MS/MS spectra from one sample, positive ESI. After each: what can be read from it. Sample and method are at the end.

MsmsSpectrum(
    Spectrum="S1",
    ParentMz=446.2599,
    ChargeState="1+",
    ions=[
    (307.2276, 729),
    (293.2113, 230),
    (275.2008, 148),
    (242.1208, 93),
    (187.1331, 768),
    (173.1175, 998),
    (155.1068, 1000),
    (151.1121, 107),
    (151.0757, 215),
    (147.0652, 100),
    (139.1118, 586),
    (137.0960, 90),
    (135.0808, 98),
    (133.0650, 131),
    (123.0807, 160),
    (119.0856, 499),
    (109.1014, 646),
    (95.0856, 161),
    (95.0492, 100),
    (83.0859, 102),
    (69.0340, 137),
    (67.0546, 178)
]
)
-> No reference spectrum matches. No formula scored well. By mass alone: 173.1175 C9H17O3+, 155.1068 C9H15O2+, 151.1121 C10H15O+, 151.0757 C9H11O2+, 147.0652 C6H11O4+, 139.1118 C9H15O+, 137.0960 C9H13O+, 135.0808 C9H11O+, 123.0807 C8H11O+, 119.0856 C9H11+, 109.1014 C8H13+, 95.0856 C7H11+, 95.0492 C6H7O+, 83.0859 C6H11+, 69.0340 C4H5O+, 67.0546 C5H7+. Observed at 10.4 min.

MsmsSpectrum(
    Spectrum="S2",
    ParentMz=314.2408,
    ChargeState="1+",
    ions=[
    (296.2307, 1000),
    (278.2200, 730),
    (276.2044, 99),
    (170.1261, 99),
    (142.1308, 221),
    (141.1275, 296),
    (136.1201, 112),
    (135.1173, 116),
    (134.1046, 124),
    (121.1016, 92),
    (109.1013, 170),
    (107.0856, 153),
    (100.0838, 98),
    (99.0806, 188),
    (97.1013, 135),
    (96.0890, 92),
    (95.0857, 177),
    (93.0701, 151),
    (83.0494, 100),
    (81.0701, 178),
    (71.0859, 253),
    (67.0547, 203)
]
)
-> Ion formula C18H33O4+; adduct and structure open. What was isolated is the M+1 isotope of that ion. Observed at 10.4 min.

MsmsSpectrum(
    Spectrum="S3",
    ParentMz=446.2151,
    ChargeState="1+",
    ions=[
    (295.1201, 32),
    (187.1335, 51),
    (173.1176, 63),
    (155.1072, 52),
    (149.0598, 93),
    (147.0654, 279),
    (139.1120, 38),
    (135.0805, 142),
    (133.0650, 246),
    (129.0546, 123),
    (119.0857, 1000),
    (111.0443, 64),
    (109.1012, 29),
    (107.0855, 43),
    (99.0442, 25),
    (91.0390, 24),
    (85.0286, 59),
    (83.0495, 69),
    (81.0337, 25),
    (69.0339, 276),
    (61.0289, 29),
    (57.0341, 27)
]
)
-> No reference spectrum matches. No formula scored well. By mass alone: 173.1176 C9H17O3+, 155.1072 C9H15O2+, 147.0654 C6H11O4+, 135.0805 C9H11O+, 129.0546 C6H9O3+, 119.0857 C9H11+, 111.0443 C6H7O2+, 85.0286 C4H5O2+, 83.0495 C5H7O+, 69.0339 C4H5O+. Observed at 10.5 min.

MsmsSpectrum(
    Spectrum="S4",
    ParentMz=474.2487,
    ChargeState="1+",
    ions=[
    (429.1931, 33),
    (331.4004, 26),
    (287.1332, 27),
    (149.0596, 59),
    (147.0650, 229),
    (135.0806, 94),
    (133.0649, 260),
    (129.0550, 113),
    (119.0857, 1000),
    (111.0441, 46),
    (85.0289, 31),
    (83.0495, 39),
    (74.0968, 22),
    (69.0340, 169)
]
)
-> Tentative composition C26H36NO7+. Another ion of the same compound would help confirm this. Estimated probability 0.53. Observed at 10.5 min.
Peak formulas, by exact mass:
  69.0340 C4H5O+
  111.0441 C6H7O2+
  119.0857 C9H11+
  129.0550 C6H9O3+
  133.0649 C9H9O+
  135.0806 C9H11O+
  147.0650 C6H11O4+
  149.0596 C9H9O2+

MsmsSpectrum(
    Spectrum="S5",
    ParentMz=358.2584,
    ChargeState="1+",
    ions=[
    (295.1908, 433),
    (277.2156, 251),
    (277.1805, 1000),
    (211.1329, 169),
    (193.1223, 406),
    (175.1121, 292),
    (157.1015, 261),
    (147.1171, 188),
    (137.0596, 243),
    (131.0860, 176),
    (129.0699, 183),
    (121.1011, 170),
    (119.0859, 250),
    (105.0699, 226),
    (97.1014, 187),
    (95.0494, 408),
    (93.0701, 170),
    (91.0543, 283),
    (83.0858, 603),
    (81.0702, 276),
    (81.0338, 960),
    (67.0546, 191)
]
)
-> Ion C19H36NO5+, likely [M+NH4]+ of C19H32O5; structure open. A better scan would help confirm this. Estimated probability 0.72. Observed at 10.5 min.
Peak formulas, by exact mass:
  67.0546 C5H7+
  81.0338 C5H5O+
  81.0702 C6H9+
  83.0858 C6H11+
  91.0543 C7H7+
  93.0701 C7H9+
  95.0494 C6H7O+
  97.1014 C7H13+
  105.0699 C8H9+
  119.0859 C9H11+
  121.1011 C9H13+
  129.0699 C10H9+
  131.0860 C10H11+
  137.0596 C8H9O2+
  147.1171 C11H15+
  157.1015 C12H13+
  175.1121 C12H15O+
  193.1223 C12H17O2+
  211.1329 C12H19O3+
  277.1805 C17H25O3+ loss of C2H11NO2
  277.2156 C18H29O2+ loss of CH7NO3
  295.1908 C17H27O4+ loss of C2H9NO

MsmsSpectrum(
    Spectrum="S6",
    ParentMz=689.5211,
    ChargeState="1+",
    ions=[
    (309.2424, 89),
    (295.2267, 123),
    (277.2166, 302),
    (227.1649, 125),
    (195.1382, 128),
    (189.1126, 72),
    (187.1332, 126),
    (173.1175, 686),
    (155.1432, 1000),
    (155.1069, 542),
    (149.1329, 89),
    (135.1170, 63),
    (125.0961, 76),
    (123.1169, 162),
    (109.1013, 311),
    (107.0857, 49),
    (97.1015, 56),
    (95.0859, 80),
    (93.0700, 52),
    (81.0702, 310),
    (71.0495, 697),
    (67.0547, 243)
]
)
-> Tentative composition C38H73O10+. Estimated probability 0.75. Observed at 10.6 min.
Peak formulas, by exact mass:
  67.0547 C5H7+
  71.0495 C4H7O+
  81.0702 C6H9+
  93.0700 C7H9+
  95.0859 C7H11+
  97.1015 C7H13+
  107.0857 C8H11+
  109.1013 C8H13+
  123.1169 C9H15+
  125.0961 C8H13O+
  135.1170 C10H15+
  149.1329 C11H17+
  155.1069 C9H15O2+
  155.1432 C10H19O+
  173.1175 C9H17O3+
  187.1332 C10H19O3+
  189.1126 C9H17O4+
  195.1382 C12H19O2+
  227.1649 C13H23O3+
  277.2166 C18H29O2+
  295.2267 C18H31O3+
  309.2424 C19H33O3+

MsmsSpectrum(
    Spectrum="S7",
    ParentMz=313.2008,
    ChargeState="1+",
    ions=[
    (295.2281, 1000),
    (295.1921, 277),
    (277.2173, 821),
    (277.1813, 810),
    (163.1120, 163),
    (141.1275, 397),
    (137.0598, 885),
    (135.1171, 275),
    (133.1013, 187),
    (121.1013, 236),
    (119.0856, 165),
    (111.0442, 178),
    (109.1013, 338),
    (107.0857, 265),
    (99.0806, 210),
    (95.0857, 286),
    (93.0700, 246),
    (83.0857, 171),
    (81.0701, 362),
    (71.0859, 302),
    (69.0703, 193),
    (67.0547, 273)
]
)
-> Ion C17H29O5+, likely [M+H]+ of C17H28O5; structure open. Estimated probability 0.78. Observed at 10.6 min.
Peak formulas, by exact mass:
  67.0547 C5H7+
  69.0703 C5H9+
  71.0859 C5H11+
  81.0701 C6H9+
  83.0857 C6H11+
  93.0700 C7H9+
  95.0857 C7H11+
  99.0806 C6H11O+
  107.0857 C8H11+
  109.1013 C8H13+
  111.0442 C6H7O2+
  119.0856 C9H11+
  121.1013 C9H13+
  133.1013 C10H13+
  135.1171 C10H15+
  137.0598 C8H9O2+
  141.1275 C9H17O+
  163.1120 C11H15O+

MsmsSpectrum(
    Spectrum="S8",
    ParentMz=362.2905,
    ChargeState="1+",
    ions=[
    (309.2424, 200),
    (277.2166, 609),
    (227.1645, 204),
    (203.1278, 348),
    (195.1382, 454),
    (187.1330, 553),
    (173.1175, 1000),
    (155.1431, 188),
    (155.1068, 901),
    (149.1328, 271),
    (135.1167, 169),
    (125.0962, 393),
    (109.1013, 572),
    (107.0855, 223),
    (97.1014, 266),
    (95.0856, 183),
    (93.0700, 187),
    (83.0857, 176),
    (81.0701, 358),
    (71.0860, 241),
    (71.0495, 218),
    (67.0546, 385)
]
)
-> Ion C19H40NO5+, likely [M+NH4]+ of C19H36O5; structure open. Estimated probability 0.98. Observed at 10.7 min.
Peak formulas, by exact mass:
  67.0546 C5H7+
  71.0495 C4H7O+
  71.0860 C5H11+
  81.0701 C6H9+
  83.0857 C6H11+
  93.0700 C7H9+
  95.0856 C7H11+
  97.1014 C7H13+
  107.0855 C8H11+
  109.1013 C8H13+
  125.0962 C8H13O+
  135.1167 C10H15+
  149.1328 C11H17+
  155.1068 C9H15O2+
  155.1431 C10H19O+
  173.1175 C9H17O3+
  187.1330 C10H19O3+
  195.1382 C12H19O2+
  203.1278 C10H19O4+
  277.2166 C18H29O2+ loss of CH11NO3
  309.2424 C19H33O3+ loss of 2 H2O + NH3

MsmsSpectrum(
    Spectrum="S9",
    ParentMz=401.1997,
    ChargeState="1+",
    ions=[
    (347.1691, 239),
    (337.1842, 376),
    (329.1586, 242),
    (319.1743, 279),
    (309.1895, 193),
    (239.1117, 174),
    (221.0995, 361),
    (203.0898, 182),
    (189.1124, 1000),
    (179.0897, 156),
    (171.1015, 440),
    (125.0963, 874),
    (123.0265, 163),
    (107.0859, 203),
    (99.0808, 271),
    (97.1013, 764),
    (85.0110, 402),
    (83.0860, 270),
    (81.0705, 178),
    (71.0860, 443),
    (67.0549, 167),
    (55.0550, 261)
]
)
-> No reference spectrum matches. Candidate ion formulas, none certain: C20H33O6S+ 0.30. Losses from the precursor: 3 H2O to 347.1691, CH2O2 + H2O to 337.1842. By mass alone: 171.1015 C9H15O3+, 125.0963 C8H13O+, 107.0859 C8H11+, 99.0808 C6H11O+, 97.1013 C7H13+, 83.0860 C6H11+, 81.0705 C6H9+, 71.0860 C5H11+. Observed at 10.7 min.

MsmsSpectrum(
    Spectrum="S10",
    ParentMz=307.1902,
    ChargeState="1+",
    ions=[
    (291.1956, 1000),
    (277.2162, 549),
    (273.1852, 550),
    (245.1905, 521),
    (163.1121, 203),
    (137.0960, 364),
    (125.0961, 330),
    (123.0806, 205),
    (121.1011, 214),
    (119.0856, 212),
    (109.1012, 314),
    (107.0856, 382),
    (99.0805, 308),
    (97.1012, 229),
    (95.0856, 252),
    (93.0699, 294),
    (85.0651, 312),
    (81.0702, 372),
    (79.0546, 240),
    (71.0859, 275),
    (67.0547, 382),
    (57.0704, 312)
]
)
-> Ion formula C18H27O4+; adduct and structure open. Estimated probability 0.96. Observed at 10.7 min.
Peak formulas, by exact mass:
  57.0704 C4H9+
  67.0547 C5H7+
  71.0859 C5H11+
  79.0546 C6H7+
  81.0702 C6H9+
  85.0651 C5H9O+
  93.0699 C7H9+
  95.0856 C7H11+
  97.1012 C7H13+
  99.0805 C6H11O+
  107.0856 C8H11+
  109.1012 C8H13+
  119.0856 C9H11+
  121.1011 C9H13+
  123.0806 C8H11O+
  125.0961 C8H13O+
  137.0960 C9H13O+
  163.1121 C11H15O+
  245.1905 C17H25O+ loss of CH2O3

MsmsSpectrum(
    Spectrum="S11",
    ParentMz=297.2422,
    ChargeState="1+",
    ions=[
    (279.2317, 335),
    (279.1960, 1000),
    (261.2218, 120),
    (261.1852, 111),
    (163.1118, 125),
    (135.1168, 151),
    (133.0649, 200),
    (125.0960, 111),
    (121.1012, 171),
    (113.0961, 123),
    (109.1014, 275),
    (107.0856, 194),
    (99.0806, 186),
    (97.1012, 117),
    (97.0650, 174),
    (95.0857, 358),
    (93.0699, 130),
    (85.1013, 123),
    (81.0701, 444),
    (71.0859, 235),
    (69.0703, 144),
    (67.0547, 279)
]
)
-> Ion formula C18H33O3+; adduct and structure open. Estimated probability 1.00. Observed at 10.7 min.
Peak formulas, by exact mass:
  67.0547 C5H7+
  69.0703 C5H9+
  71.0859 C5H11+
  81.0701 C6H9+
  85.1013 C6H13+
  93.0699 C7H9+
  95.0857 C7H11+
  97.0650 C6H9O+
  97.1012 C7H13+
  99.0806 C6H11O+
  107.0856 C8H11+
  109.1014 C8H13+
  113.0961 C7H13O+
  121.1012 C9H13+
  125.0960 C8H13O+
  133.0649 C9H9O+
  135.1168 C10H15+
  163.1118 C11H15O+
  261.2218 C18H29O+ loss of 2 H2O
  279.2317 C18H31O2+ loss of H2O

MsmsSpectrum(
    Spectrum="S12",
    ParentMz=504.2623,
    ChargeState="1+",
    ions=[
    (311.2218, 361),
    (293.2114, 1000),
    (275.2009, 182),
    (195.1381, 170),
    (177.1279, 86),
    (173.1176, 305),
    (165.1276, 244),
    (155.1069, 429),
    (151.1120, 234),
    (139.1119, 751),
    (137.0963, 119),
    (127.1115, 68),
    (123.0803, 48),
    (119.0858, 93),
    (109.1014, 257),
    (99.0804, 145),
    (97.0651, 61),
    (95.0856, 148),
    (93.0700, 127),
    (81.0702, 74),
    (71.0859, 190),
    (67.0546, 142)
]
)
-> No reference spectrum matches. Candidate ion formulas, none certain: C24H42NO8S+ 0.70. Under C24H42NO8S+: fragments: 311.2218 C18H31O4+, 293.2114 C18H29O3+, 275.2009 C18H27O2+, 195.1381 C12H19O2+, 177.1279 C12H17O+, 173.1176 C9H17O3+, 165.1276 C11H17O+, 155.1069 C9H15O2+, 151.1120 C10H15O+, 139.1119 C9H15O+, 137.0963 C9H13O+, 127.1115 C8H15O+, 123.0803 C8H11O+, 119.0858 C9H11+, 109.1014 C8H13+, 99.0804 C6H11O+, 97.0651 C6H9O+, 95.0856 C7H11+, 93.0700 C7H9+, 81.0702 C6H9+, 71.0859 C5H11+, 67.0546 C5H7+. Observed at 10.8 min.

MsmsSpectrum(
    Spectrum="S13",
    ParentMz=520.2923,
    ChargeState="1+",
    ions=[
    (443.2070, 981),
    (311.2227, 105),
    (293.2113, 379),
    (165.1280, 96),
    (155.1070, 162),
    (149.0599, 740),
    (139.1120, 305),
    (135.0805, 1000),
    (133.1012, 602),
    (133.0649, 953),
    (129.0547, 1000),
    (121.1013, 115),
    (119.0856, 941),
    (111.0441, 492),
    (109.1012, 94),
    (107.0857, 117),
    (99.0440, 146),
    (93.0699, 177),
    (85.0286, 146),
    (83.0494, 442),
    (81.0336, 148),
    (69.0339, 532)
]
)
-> Ion C28H42NO8+, likely [M+NH4]+ of C28H38O8; structure open. A better scan would help confirm this. Estimated probability 0.71. Observed at 10.9 min.
Peak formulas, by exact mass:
  69.0339 C4H5O+
  81.0336 C5H5O+
  83.0494 C5H7O+
  85.0286 C4H5O2+
  93.0699 C7H9+
  99.0440 C5H7O2+
  107.0857 C8H11+
  109.1012 C8H13+
  111.0441 C6H7O2+
  119.0856 C9H11+
  121.1013 C9H13+
  129.0547 C6H9O3+
  133.0649 C9H9O+
  133.1012 C10H13+
  135.0805 C9H11O+
  139.1120 C9H15O+
  149.0599 C9H9O2+
  155.1070 C9H15O2+
  165.1280 C11H17O+
  293.2113 C18H29O3+
  311.2227 C18H31O4+
  443.2070 C25H31O7+ loss of C3H11NO

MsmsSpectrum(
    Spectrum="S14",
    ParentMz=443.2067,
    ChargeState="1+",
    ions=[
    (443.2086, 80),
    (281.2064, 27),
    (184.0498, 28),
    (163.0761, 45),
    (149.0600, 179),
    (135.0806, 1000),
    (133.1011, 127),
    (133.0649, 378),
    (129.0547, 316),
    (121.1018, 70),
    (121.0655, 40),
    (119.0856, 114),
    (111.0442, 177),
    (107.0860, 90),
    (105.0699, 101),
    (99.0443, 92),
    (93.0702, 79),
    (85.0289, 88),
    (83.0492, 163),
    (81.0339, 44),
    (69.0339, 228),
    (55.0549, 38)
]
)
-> Tentative composition C25H31O7+. Estimated probability 0.70. Observed at 10.9 min.
Peak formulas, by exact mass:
  69.0339 C4H5O+
  81.0339 C5H5O+
  83.0492 C5H7O+
  85.0289 C4H5O2+
  93.0702 C7H9+
  99.0443 C5H7O2+
  105.0699 C8H9+
  107.0860 C8H11+
  111.0442 C6H7O2+
  119.0856 C9H11+
  121.0655 C8H9O+
  121.1018 C9H13+
  129.0547 C6H9O3+
  133.0649 C9H9O+
  133.1011 C10H13+
  135.0806 C9H11O+
  149.0600 C9H9O2+
  163.0761 C10H11O2+
  443.2086 precursor

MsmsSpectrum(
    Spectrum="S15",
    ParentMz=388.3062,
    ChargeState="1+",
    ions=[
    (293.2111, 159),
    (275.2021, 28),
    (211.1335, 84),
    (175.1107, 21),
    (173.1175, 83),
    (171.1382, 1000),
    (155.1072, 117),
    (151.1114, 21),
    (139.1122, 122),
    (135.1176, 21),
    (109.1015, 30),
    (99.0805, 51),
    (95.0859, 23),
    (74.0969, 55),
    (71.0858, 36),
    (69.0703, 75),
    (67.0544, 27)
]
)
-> Ion C21H42NO5+, likely [M+NH4]+ of C21H38O5; structure open. Estimated probability 0.80. Observed at 11.0 min.
Peak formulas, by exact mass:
  69.0703 C5H9+
  99.0805 C6H11O+
  139.1122 C9H15O+
  155.1072 C9H15O2+
  171.1382 C10H19O2+
  173.1175 C9H17O3+
  211.1335 C12H19O3+
  293.2111 C18H29O3+ loss of C3H13NO2

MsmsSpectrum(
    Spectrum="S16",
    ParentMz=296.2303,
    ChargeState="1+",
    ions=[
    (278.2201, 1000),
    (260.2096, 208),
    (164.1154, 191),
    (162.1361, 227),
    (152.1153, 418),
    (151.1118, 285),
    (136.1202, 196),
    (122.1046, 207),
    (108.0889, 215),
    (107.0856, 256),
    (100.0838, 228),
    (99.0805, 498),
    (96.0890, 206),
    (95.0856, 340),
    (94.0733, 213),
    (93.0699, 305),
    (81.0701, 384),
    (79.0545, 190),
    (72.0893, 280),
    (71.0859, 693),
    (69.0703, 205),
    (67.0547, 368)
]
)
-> Ion formula C18H31O3+; adduct and structure open. What was isolated is the M+1 isotope of that ion. Estimated probability 0.97. Observed at 11.0 min.

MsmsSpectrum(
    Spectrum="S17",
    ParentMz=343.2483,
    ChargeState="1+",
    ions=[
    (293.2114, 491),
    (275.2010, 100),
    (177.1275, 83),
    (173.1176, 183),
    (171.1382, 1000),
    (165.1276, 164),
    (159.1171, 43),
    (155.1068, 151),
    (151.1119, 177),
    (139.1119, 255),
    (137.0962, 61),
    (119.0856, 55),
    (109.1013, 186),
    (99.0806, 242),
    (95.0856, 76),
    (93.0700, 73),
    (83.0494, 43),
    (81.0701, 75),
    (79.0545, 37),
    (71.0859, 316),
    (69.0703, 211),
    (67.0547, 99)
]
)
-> A weak lead: FA 18:2;O3 methyl ester, C19H34O5, [M+H]+. Estimated probability 0.59. Observed at 11.0 min.
Peak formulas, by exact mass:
  67.0547 C5H7+
  69.0703 C5H9+
  71.0859 C5H11+
  81.0701 C6H9+
  83.0494 C5H7O+
  93.0700 C7H9+
  95.0856 C7H11+
  99.0806 C6H11O+
  109.1013 C8H13+
  119.0856 C9H11+
  137.0962 C9H13O+
  139.1119 C9H15O+
  151.1119 C10H15O+
  155.1068 C9H15O2+
  159.1171 C12H15+
  165.1276 C11H17O+
  171.1382 C10H19O2+
  173.1176 C9H17O3+
  177.1275 C12H17O+
  275.2010 C18H27O2+ loss of CH8O3
  293.2114 C18H29O3+ loss of CH6O2

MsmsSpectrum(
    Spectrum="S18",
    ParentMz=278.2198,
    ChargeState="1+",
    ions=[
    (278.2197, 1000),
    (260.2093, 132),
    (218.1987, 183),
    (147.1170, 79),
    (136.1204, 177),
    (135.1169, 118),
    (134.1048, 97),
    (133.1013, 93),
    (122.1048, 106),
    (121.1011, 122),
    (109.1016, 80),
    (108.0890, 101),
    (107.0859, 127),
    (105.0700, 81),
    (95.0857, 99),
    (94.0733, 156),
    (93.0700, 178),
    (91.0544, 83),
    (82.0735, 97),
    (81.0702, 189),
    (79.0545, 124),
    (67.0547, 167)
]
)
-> Ion formula C18H29O2+; adduct and structure open. What was isolated is the M+1 isotope of that ion. Estimated probability 0.98. Observed at 11.0 min.

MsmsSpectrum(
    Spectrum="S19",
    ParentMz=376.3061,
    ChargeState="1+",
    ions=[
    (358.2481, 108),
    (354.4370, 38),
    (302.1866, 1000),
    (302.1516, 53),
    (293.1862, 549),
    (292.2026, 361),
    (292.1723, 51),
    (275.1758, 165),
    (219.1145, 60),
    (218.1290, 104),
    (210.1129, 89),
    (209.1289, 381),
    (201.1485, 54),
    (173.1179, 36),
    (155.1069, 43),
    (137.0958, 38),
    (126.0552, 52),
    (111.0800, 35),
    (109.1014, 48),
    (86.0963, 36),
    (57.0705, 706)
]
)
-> Tentative composition C20H42NO5+. A better scan would help confirm this. Observed at 11.0 min.

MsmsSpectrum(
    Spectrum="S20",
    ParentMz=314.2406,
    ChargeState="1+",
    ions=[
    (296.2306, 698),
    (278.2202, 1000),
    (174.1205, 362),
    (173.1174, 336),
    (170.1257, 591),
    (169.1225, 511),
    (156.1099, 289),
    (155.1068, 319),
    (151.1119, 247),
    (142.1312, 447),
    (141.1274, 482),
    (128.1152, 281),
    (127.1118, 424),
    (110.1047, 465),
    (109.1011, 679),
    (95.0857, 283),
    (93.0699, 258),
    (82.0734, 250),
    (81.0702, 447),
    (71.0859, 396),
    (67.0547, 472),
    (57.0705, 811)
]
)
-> Ion formula C18H33O4+; adduct and structure open. What was isolated is the M+1 isotope of that ion. Estimated probability 0.95. Observed at 11.0 min.

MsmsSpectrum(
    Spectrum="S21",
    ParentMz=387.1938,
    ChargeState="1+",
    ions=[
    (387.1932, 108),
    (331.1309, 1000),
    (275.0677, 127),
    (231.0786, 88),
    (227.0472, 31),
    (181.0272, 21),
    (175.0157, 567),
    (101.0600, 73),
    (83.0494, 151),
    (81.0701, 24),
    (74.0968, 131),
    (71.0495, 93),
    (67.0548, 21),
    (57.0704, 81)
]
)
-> Tentative composition C21H27N2O5+. Observed at 11.1 min.

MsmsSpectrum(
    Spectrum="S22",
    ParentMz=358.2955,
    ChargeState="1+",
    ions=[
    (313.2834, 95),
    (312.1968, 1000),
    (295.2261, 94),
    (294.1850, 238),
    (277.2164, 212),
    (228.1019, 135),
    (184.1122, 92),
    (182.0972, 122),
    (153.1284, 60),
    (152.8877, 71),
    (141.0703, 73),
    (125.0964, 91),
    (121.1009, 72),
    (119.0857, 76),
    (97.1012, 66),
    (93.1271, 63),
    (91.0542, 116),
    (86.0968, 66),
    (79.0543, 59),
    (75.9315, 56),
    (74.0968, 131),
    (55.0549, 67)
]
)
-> Tentative composition C20H40NO4+. A better scan would help confirm this. Observed at 11.1 min.

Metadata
Source given for the study: 818|Bacteroides thetaiotaomicron
Instrument: Q Exactive
Sample metadata: extract: C18 SPE, methanol-water (1:1); method: C18 reverse phase, positive mode, Q Exactive; time: 72 h; medium: PSB; treatment: Tomato extract
Study: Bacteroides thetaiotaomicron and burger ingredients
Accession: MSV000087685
